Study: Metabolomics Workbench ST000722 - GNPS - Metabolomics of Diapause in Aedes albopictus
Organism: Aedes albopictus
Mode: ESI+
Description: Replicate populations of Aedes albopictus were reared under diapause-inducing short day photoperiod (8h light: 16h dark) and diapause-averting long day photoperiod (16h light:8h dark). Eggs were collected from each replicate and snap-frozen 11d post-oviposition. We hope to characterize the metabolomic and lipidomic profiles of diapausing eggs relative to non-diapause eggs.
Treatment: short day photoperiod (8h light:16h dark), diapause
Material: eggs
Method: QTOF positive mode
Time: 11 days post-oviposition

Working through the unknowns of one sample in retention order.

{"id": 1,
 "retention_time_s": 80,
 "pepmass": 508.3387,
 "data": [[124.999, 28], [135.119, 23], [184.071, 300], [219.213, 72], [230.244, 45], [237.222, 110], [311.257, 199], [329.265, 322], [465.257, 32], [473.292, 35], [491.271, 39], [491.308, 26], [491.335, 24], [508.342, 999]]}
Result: Ion formula probably C25H51NO7P+.

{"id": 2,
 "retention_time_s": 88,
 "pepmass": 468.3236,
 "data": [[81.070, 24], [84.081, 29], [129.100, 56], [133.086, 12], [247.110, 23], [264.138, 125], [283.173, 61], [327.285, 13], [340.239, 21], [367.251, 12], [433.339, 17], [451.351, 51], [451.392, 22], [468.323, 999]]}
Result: Fragments with one fitting formula: 133.086 C6H13O3+, 84.081 C5H10N+, 81.070 C6H9+. Formula: undetermined. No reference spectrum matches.

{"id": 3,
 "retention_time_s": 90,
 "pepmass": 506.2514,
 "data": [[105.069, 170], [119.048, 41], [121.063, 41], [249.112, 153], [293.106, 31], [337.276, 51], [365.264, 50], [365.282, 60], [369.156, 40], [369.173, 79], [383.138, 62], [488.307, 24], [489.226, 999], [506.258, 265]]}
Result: Neutral losses: NH3 to 489.226. Fragment formulas: 489.226 C30H33O6+, 249.112 C14H17O4+, 105.069 C8H9+. Ion formula probably C30H36NO6+.

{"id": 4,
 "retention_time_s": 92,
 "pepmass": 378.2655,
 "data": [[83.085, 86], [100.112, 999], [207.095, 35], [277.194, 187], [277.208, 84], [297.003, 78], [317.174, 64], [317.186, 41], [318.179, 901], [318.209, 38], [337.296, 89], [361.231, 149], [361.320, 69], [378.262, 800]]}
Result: Ion formula probably C22H36NO4+. This scan alone may not settle the call.

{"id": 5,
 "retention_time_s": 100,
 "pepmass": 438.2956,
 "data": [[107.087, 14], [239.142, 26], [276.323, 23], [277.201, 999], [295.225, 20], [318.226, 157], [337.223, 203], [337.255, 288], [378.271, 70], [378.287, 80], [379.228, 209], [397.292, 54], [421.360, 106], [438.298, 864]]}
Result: Ranked ion formulas (unconfirmed): C23H40N3O5+ 0.18. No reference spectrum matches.

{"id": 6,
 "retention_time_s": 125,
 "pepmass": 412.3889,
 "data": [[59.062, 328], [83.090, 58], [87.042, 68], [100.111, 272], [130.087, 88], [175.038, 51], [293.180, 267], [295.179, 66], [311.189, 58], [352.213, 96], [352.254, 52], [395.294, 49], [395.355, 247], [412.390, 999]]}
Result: Fragments with one fitting formula: 100.111 C6H14N+. Formula: undetermined. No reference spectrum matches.

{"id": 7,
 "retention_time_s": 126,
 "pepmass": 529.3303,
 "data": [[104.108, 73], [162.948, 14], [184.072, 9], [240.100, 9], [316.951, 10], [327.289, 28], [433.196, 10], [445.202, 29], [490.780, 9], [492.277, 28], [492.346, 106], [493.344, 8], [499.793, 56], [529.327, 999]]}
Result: Fragments with one fitting formula: 104.108 C5H14NO+. Formula: undetermined. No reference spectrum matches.

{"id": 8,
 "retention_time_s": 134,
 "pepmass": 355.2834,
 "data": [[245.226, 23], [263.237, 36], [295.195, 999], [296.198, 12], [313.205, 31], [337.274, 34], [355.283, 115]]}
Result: Ion formula C21H39O4+; adduct and structure open. This ion alone may not settle the call. Some main peaks are unassigned, so the spectrum may be mixed.

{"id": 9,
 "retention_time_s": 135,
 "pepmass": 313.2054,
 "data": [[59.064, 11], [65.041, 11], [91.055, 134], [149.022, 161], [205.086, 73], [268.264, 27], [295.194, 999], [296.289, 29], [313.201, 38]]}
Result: Neutral losses: H2O to 295.194. Fragments with one fitting formula: 91.055 C7H7+. Ranked ion formulas (unconfirmed): C15H29N4OS+ 0.09. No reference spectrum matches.

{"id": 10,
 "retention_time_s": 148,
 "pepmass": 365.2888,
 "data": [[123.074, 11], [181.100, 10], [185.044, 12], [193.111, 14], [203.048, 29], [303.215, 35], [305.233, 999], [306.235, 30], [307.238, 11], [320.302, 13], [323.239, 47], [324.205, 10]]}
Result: Ranked ion formulas (unconfirmed): C19H41O6+ 0.65. The first would be C19H40O6 as [M+H]+. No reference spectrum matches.

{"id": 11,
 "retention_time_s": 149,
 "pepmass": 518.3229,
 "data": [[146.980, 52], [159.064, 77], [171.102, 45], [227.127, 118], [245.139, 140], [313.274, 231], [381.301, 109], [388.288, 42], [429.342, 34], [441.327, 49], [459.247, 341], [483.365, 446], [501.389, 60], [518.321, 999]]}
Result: Neutral losses: C3H9N to 459.247. Peaks explained: 459.247 C21H41NaO7P+, 313.274 C19H37O3+. Ion formula probably C24H50NNaO7P+.

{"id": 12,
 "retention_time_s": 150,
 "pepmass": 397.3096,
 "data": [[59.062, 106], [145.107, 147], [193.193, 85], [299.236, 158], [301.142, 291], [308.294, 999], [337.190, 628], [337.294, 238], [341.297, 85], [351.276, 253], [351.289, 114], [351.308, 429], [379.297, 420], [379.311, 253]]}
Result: Neutral losses: H2O to 379.297. Formula: undetermined. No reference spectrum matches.

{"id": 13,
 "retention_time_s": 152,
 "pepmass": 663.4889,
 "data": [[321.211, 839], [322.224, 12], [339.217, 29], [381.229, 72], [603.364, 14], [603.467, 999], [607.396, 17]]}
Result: Neutral losses: C2H4O2 to 603.467. Ranked ion formulas (unconfirmed): C36H73O6P2+ 0.21. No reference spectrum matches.

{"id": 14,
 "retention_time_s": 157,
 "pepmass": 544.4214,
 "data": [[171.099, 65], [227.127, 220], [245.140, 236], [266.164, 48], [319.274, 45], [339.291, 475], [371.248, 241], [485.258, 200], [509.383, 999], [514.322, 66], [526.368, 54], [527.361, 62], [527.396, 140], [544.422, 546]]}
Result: Neutral losses: NH3 to 527.396, H2O + NH3 to 509.383. Formula: undetermined. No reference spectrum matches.

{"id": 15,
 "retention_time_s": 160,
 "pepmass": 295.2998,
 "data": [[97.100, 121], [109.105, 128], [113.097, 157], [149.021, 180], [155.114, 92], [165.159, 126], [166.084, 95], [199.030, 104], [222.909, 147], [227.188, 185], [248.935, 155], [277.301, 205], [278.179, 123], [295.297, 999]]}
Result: Ion formula probably C20H39O+. This spectrum alone may not be enough to confirm it.

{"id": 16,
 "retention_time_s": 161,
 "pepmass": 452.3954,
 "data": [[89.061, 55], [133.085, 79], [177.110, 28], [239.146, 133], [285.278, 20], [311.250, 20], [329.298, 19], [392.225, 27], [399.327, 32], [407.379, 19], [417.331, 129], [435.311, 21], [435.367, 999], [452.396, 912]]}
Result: Neutral losses: NH3 to 435.367. Formula: undetermined. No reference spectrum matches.

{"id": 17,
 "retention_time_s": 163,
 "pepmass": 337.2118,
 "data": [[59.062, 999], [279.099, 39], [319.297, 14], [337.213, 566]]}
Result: Ion formula probably C18H29N2O4+.

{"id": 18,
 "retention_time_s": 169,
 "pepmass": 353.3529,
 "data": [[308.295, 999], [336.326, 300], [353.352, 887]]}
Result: Neutral losses: NH3 to 336.326, C2H7N to 308.295. Fragments: 336.326 C22H42NO+, 308.295 C20H38NO+. C22H45N2O+; most likely C22H44N2O as [M+H]+. No structure assigned.
Possible structures for C22H44N2O [M+H]+ (probability): N-[2-(dimethylamino)ethyl]octadec-9-enamide, CCCCCCCCC=CCCCCCCCC(=O)NCCN(C)C (10%) | something else (90%)

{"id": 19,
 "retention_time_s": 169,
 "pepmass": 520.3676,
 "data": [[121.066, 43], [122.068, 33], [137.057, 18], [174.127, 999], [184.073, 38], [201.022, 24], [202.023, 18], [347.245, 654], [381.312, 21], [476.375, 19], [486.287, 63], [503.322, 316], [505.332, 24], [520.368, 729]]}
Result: Ion formula probably C36H46N3+. This spectrum alone may not be enough to confirm it.

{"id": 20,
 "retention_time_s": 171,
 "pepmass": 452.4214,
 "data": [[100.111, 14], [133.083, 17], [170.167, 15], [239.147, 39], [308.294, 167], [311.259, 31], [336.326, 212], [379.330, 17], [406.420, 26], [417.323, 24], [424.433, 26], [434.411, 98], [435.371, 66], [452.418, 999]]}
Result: Neutral losses: H2O to 434.411. Fragments with one fitting formula: 100.111 C6H14N+. Ranked ion formulas (unconfirmed): C27H54N3O2+ 0.39. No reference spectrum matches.

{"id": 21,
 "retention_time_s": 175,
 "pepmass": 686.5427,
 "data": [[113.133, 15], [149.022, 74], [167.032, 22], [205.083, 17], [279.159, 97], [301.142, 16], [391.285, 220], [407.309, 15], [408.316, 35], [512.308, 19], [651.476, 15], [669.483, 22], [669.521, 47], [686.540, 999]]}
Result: Fragments with one fitting formula: 113.133 C8H17+. Formula: undetermined. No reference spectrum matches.

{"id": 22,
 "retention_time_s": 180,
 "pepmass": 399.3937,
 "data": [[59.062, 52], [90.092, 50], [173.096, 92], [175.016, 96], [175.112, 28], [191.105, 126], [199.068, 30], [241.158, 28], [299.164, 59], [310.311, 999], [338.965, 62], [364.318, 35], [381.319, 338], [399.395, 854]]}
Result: Ion formula probably C24H51N2O2+.
Possible structures (probability): 2-hydroxyethyl-dimethyl-[2-(octadecanoylamino)ethyl]azanium, CCCCCCCCCCCCCCCCCC(=O)NCC[N+](C)(C)CCO as [M]+ (7%) | N-[2-[ethyl(2-hydroxyethyl)amino]ethyl]octadecanamide, CCCCCCCCCCCCCCCCCC(=O)NCCN(CC)CCO as [M+H]+ (7%) | something else (86%)

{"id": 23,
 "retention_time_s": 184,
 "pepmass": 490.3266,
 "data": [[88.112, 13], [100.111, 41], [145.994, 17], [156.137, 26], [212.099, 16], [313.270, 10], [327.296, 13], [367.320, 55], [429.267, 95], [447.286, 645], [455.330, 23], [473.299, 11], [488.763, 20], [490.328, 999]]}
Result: Assigned ions: 447.286 C21H45NaO6P+, 367.320 C21H44NaO3+, 100.111 C6H14N+. Likely the lipid LPE O-18:0 (C23H50NO6P, [M+Na]+).

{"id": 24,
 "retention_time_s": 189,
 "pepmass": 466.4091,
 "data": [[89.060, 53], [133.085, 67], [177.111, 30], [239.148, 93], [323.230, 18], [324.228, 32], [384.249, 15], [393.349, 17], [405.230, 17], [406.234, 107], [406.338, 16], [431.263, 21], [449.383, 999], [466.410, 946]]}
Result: Neutral losses: NH3 to 449.383. [M+NH4]+ of C25H52O6; a weak lead is CCCCCCCCCCCCCCCOCCOCCOCCOCCOCCO or something close to it. Likely class: Organooxygen compounds.
Possible structures for C25H52O6 [M+NH4]+ (probability): CCCCCCCCCCCCCCCOCCOCCOCCOCCOCCO (59%) | something else (41%)

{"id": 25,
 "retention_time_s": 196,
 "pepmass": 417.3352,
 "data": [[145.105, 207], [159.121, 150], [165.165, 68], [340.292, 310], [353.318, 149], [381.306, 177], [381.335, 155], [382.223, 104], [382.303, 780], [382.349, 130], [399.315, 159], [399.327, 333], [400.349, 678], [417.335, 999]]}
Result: Neutral losses: CH2O2 + H2O to 353.318. C27H45O3+; most likely C27H44O3 as [M+H]+. No structure assigned.

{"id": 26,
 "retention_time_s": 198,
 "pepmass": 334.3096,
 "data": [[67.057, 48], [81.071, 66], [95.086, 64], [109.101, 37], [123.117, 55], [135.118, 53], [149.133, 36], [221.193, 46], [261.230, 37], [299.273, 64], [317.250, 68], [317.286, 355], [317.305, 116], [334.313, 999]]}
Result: Neutral losses: H2O + NH3 to 299.273. Fragments with one fitting formula: 149.133 C11H17+, 135.118 C10H15+, 123.117 C9H15+, 109.101 C8H13+, 95.086 C7H11+. Formula: undetermined. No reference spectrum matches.

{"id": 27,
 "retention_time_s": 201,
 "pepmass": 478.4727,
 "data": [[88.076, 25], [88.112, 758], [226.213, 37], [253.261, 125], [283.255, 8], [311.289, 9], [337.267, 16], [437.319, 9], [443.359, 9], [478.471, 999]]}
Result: Fragments with one fitting formula: 88.112 C5H14N+. Ranked ion formulas (unconfirmed): C30H60N3O+ 0.23. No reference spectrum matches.

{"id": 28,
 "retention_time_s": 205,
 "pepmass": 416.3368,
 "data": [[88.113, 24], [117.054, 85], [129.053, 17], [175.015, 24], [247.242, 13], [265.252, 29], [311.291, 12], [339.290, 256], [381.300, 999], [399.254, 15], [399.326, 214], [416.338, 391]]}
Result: Neutral losses: H2O + NH3 to 381.300. Fragments: 381.300 C23H41O4+, 339.290 C21H39O3+, 117.054 C5H9O3+. Ion formula probably C23H46NO5+.

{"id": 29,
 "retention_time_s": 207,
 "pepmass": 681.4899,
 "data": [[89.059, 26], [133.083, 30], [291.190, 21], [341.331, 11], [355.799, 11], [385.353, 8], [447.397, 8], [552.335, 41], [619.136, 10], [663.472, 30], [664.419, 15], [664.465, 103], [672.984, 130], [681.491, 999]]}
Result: Neutral losses: NH3 to 664.465. Fragments with one fitting formula: 89.059 C4H9O2+. Formula: undetermined. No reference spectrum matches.
